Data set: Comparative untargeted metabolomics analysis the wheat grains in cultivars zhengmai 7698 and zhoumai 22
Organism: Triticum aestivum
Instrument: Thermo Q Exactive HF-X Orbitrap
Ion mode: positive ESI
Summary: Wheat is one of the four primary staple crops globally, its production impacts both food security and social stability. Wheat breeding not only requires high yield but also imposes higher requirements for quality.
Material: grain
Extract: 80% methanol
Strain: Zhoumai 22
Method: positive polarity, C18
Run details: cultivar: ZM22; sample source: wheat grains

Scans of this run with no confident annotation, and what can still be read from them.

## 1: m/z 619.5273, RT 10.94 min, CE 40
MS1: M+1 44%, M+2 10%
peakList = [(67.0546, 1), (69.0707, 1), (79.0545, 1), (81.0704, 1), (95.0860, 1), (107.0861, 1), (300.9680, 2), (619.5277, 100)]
Tentative composition C39H71O5+. A better scan would help confirm this.
Peak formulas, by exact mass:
  619.5277 C39H71O5+ (precursor)
  107.0861 C8H11+
  95.0860 C7H11+
  81.0704 C6H9+
  79.0545 C6H7+
  69.0707 C5H9+
  67.0546 C5H7+

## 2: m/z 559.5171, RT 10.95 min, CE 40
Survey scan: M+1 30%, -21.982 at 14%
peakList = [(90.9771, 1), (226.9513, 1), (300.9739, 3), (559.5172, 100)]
Likely inorganic or metal-containing ion. A better scan would help confirm this.

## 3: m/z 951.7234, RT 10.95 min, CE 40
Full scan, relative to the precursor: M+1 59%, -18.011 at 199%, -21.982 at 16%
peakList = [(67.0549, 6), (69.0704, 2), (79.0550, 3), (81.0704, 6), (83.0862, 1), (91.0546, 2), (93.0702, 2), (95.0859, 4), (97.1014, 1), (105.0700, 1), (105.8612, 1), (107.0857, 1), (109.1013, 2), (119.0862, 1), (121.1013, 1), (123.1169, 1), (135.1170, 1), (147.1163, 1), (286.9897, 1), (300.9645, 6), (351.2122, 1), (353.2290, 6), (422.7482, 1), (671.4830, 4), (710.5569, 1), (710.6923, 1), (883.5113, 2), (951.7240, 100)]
Tentative composition C57H100NaO9+.
Peak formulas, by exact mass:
  951.7240 C57H100NaO9+ (precursor)
  353.2290 C27H29+
  351.2122 C27H27+
  147.1163 C11H15+
  135.1170 C10H15+
  123.1169 C9H15+
  121.1013 C9H13+
  119.0862 C9H11+
  109.1013 C8H13+
  107.0857 C8H11+
  105.0700 C8H9+
  97.1014 C7H13+
  95.0859 C7H11+
  93.0702 C7H9+
  91.0546 C7H7+
  83.0862 C6H11+
  81.0704 C6H9+
  79.0550 C6H7+
  69.0704 C5H9+
  67.0549 C5H7+

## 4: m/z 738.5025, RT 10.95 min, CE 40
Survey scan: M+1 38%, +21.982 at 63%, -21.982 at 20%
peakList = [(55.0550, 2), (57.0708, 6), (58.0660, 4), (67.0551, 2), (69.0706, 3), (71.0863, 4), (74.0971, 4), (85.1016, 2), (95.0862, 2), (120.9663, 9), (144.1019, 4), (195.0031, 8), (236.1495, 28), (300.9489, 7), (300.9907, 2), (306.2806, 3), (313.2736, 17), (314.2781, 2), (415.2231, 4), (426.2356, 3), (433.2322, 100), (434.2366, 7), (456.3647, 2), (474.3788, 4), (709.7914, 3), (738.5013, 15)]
[M+Na]+ of C39H74NO8P; probably LNAPE 16:0/N-18:2, CCCCCC=CCC=CCCCCCCCC(=O)NCCOP(=O)(O)OCC(O)COC(=O)CCCCCCCCCCCCCCC or a near isomer.
Ranked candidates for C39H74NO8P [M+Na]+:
  73% LNAPE 16:0/N-18:2, CCCCCC=CCC=CCCCCCCCC(=O)NCCOP(=O)(O)OCC(O)COC(=O)CCCCCCCCCCCCCCC
  27% not listed
Peak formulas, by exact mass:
  738.5013 C39H74NNaO8P+ (precursor)
  433.2322 C19H39NaO7P+
  313.2736 C19H37O3+
  236.1495 C10H22NO5+
  195.0031 C3H9NaO6P+
  58.0660 C3H8N+
  57.0708 C4H9+

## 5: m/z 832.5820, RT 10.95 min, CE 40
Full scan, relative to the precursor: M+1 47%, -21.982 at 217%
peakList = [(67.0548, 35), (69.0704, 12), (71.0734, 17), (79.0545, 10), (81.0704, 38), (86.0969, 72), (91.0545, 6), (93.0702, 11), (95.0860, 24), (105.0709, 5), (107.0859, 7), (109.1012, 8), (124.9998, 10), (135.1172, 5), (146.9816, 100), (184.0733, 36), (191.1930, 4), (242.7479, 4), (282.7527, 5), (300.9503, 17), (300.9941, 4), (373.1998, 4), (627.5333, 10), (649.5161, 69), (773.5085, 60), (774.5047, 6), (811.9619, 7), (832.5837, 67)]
Tentative composition C46H84NNaO8P+.
Peak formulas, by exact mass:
  832.5837 C46H84NNaO8P+ (precursor)
  774.5047 C42H74NNaO8P+ (loss of C4H10)
  773.5085 C43H75NaO8P+ (loss of C3H9N)
  627.5333 C39H72NaO4+
  146.9816 C2H5NaO4P+
  135.1172 C10H15+
  109.1012 C8H13+
  107.0859 C8H11+
  105.0709 C8H9+
  95.0860 C7H11+
  93.0702 C7H9+
  91.0545 C7H7+
  86.0969 C5H12N+
  81.0704 C6H9+
  79.0545 C6H7+
  69.0704 C5H9+
  67.0548 C5H7+

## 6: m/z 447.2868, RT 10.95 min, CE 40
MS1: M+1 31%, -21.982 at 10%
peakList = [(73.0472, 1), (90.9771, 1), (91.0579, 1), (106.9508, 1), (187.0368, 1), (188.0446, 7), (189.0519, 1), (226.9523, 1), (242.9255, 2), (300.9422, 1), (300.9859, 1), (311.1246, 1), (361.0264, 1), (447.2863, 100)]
Tentative composition C28H40NaO3+.
Peak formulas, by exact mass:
  447.2863 C28H40NaO3+ (precursor)
  189.0519 C9H10NaO3+
  188.0446 C9H9NaO3+•
  187.0368 C9H8NaO3+

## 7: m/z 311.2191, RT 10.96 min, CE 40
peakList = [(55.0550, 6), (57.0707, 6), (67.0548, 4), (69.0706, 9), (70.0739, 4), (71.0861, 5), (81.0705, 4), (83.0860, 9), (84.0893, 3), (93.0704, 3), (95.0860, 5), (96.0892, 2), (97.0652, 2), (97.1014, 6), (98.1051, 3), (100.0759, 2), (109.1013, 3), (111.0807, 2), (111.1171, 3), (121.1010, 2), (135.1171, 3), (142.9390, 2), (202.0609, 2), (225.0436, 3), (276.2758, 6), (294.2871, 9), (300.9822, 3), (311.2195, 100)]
Tentative composition C16H32NaO4+. The spectrum may be mixed.
Peak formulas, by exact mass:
  311.2195 C16H32NaO4+ (precursor)
  135.1171 C10H15+
  121.1010 C9H13+
  111.1171 C8H15+
  111.0807 C7H11O+
  109.1013 C8H13+
  97.1014 C7H13+
  97.0652 C6H9O+
  95.0860 C7H11+
  93.0704 C7H9+
  83.0860 C6H11+
  81.0705 C6H9+
  71.0861 C5H11+
  69.0706 C5H9+
  67.0548 C5H7+
  57.0707 C4H9+
  55.0550 C4H7+

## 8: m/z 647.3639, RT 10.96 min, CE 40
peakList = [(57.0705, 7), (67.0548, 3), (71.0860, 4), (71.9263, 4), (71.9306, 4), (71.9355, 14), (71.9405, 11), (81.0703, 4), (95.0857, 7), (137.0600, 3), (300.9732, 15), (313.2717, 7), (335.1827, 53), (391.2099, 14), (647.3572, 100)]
Low-mass fragments fit 95.0857 C7H11+, 81.0703 C6H9+, 71.0860 C5H11+, 67.0548 C5H7+, 57.0705 C4H9+. The spectrum may be mixed.

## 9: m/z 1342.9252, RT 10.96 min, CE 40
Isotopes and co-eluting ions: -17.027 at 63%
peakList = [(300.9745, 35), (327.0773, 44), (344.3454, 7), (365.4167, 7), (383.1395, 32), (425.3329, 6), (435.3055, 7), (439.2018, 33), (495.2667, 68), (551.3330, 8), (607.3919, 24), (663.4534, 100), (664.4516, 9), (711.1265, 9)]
Composition C84H130NO8P2+; not identified further. Class: Organic phosphoric acids and derivatives. This ion alone may not settle the call.
Peak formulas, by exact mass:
  439.2018 C19H37O7P2+
  383.1395 C15H29O7P2+
  365.4167 C26H53+
  327.0773 C11H21O7P2+

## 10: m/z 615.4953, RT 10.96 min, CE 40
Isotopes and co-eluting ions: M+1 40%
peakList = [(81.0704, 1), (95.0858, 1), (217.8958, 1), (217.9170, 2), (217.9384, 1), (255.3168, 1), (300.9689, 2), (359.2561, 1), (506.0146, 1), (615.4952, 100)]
Composition C37H68NaO5+; not identified further. A better scan would help confirm this.

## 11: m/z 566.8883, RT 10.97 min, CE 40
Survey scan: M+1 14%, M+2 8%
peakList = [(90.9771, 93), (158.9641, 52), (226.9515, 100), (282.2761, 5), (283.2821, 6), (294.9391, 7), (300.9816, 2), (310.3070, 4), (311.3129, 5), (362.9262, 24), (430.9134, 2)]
Likely inorganic or metal-containing ion.

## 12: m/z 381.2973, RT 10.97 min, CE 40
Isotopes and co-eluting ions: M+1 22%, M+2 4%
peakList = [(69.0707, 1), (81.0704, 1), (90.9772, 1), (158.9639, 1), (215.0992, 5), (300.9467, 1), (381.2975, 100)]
Composition C21H42NaO4+; not identified further. This ion alone may not settle the call.

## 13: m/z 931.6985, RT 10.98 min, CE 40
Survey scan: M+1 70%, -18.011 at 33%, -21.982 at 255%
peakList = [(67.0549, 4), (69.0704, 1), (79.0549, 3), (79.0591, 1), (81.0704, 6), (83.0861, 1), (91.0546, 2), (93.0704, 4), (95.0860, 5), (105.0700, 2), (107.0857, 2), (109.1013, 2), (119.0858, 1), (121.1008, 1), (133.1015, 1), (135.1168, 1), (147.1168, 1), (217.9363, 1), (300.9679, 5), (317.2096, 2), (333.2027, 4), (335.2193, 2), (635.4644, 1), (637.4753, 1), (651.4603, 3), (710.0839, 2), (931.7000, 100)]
Tentative composition C57H96NaO8+.
Peak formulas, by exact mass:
  931.7000 C57H96NaO8+ (precursor)
  651.4603 C39H64NaO6+
  635.4644 C39H64NaO5+
  335.2193 C18H32NaO4+
  317.2096 C18H30NaO3+
  147.1168 C11H15+
  135.1168 C10H15+
  133.1015 C10H13+
  121.1008 C9H13+
  119.0858 C9H11+
  109.1013 C8H13+
  107.0857 C8H11+
  105.0700 C8H9+
  95.0860 C7H11+
  93.0704 C7H9+
  91.0546 C7H7+
  83.0861 C6H11+
  81.0704 C6H9+
  79.0549 C6H7+
  69.0704 C5H9+
  67.0549 C5H7+

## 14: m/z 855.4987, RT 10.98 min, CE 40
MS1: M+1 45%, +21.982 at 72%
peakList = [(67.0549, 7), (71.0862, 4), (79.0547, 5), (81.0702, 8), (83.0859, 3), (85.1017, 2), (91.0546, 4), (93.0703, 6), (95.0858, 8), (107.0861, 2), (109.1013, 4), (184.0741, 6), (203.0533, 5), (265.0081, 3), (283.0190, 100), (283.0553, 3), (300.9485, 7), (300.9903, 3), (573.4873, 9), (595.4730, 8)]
Low-mass fragments fit 95.0858 C7H11+, 93.0703 C7H9+, 81.0702 C6H9+, 79.0547 C6H7+, 67.0549 C5H7+.

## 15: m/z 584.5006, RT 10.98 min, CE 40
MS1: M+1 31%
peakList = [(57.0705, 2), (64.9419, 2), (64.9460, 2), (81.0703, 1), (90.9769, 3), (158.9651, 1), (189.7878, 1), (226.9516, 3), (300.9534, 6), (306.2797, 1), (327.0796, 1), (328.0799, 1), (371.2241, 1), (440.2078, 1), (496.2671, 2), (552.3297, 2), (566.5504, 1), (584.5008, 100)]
Likely inorganic or metal-containing ion.
